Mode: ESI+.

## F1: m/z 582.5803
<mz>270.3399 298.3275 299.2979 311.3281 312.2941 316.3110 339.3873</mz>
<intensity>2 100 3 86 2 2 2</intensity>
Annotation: Best ion formula, uncertain: C37H76NO3+. This scan alone may not settle the call. Retention time: 24.8 min.

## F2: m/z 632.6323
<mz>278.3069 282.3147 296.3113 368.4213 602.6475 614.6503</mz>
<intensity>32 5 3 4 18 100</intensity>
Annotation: Best ion formula, uncertain: C42H82NO2+. Another ion of the same compound would help confirm this. Some main peaks are unassigned, so the spectrum may be mixed. Retention time: 25.0 min.

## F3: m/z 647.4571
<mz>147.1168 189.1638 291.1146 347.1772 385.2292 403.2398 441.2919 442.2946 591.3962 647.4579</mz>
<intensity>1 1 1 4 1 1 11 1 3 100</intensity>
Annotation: Mass differences fit C4H8 to 591.3962. Fragment formulas: 591.3962 C38H56O3P+, 403.2398 C24H36O3P+, 347.1772 C20H28O3P+. [M+H]+ of C42H63O3P; best candidate, uncertain: Irgafos 168, CC(C)(C)c1ccc(OP(Oc2ccc(C(C)(C)C)cc2C(C)(C)C)Oc2ccc(C(C)(C)C)cc2C(C)(C)C)c(C(C)(C)C)c1. Retention time: 25.0 min.
Structure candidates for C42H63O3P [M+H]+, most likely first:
  Irgafos 168, CC(C)(C)c1ccc(OP(Oc2ccc(C(C)(C)C)cc2C(C)(C)C)Oc2ccc(C(C)(C)C)cc2C(C)(C)C)c(C(C)(C)C)c1 0.61
  tris(3,5-ditert-butylphenyl) phosphite, CC(C)(C)c1cc(OP(Oc2cc(C(C)(C)C)cc(C(C)(C)C)c2)Oc2cc(C(C)(C)C)cc(C(C)(C)C)c2)cc(C(C)(C)C)c1 0.07
  other 0.32

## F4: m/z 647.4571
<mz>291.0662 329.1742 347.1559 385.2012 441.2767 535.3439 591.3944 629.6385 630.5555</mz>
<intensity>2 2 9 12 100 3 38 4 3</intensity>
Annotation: Mass differences fit C4H8 to 591.3944. Ion formula C42H64O3P+; adduct and structure open. This scan alone may not settle the call. Retention time: 25.0 min.

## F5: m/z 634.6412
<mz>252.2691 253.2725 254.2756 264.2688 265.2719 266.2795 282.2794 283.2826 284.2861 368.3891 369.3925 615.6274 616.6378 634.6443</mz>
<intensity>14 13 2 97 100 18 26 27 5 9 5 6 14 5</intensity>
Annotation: Best ion formula, uncertain: C42H82NO2+. What was isolated is the M+2 isotope of that ion. Retention time: 25.1 min.

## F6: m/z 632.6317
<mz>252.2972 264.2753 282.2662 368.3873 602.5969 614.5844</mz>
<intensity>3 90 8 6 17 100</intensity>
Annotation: Best ion formula, uncertain: C42H82NO2+. This scan alone may not settle the call. Some main peaks are unassigned, so the spectrum may be mixed. Retention time: 25.2 min.

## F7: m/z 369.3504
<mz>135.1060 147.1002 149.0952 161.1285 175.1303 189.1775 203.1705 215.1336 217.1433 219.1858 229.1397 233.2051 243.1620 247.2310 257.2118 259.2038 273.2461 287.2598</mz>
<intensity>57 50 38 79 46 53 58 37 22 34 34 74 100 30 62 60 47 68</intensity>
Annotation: Best ion formula, uncertain: C27H45+. This scan alone may not settle the call. Some main peaks are unassigned, so the spectrum may be mixed. Retention time: 25.2 min.

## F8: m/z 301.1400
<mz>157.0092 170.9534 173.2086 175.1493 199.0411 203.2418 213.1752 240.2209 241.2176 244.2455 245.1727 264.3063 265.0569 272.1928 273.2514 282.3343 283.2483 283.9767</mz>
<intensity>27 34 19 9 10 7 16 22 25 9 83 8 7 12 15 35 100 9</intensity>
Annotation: Ion formula C16H22NaO4+; adduct and structure open. Another ion of the same compound would help confirm this. Retention time: 25.2 min.

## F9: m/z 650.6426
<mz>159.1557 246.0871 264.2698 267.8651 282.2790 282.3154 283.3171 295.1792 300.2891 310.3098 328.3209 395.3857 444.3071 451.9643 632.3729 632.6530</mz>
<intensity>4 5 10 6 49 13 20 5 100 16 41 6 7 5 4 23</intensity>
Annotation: Fragments: 300.2891 C18H38NO2+, 282.2790 C18H36NO+. Likely formula C42H85NO4 ([M+H-H2O]+, ion C42H84NO3+). Retention time: 25.3 min.

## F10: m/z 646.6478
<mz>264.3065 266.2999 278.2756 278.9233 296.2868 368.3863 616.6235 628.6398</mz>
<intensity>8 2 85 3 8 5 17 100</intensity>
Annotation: Mass differences fit H2O to 628.6398. Best ion formula, uncertain: C43H84NO2+. This scan alone may not settle the call. Some main peaks are unassigned, so the spectrum may be mixed. Retention time: 25.3 min.

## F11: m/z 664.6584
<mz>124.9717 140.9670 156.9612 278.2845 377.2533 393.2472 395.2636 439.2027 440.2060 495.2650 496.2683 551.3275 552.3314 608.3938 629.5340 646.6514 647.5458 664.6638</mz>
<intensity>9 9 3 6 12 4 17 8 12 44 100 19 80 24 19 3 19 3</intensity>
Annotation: Best ion formula, uncertain: C43H86NO3+. Some main peaks are unassigned, so the spectrum may be mixed. Retention time: 25.3 min.

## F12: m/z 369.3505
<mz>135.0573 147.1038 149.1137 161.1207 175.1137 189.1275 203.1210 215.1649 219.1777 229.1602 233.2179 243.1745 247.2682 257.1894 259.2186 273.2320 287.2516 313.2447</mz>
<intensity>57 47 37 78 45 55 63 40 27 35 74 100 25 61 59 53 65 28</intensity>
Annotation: Ion formula C27H45+; adduct and structure open. This scan alone may not settle the call. Some main peaks are unassigned, so the spectrum may be mixed. Retention time: 25.4 min.

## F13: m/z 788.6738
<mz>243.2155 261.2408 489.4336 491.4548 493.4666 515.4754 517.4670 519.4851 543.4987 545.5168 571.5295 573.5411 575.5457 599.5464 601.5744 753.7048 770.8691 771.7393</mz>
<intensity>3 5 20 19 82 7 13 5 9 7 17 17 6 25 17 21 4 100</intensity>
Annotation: Best ion formula, uncertain: C49H90NO6+. This scan alone may not settle the call. Retention time: 25.5 min.

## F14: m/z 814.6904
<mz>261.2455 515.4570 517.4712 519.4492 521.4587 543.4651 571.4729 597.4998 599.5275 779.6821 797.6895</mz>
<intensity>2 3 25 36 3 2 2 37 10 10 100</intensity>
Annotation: Best ion formula, uncertain: C51H92NO6+. Retention time: 25.5 min.

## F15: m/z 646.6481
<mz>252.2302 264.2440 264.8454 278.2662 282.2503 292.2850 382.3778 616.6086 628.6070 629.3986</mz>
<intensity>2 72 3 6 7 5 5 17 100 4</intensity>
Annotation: Ion formula C43H84NO2+; adduct and structure open. This scan alone may not settle the call. Some main peaks are unassigned, so the spectrum may be mixed. Retention time: 25.6 min.

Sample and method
Source: Homo sapiens
Preparation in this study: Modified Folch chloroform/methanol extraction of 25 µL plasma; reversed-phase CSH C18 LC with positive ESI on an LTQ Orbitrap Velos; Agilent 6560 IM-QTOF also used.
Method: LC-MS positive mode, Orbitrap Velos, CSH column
Material: plasma
Extract: modified Folch chloroform/methanol
Dataset: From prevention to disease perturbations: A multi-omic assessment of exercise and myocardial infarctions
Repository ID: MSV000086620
